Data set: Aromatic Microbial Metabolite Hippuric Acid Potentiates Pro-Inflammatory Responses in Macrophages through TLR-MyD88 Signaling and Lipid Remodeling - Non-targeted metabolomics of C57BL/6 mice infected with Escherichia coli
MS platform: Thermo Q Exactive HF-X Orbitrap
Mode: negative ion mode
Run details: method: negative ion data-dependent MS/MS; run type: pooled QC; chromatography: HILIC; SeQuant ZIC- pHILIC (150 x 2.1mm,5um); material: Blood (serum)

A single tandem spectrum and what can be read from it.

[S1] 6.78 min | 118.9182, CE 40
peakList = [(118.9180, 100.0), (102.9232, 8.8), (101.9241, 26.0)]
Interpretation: Reads as inorganic or metal-containing ion. This scan alone may not settle the call. Confidence 0.78. The spectrum may be mixed.
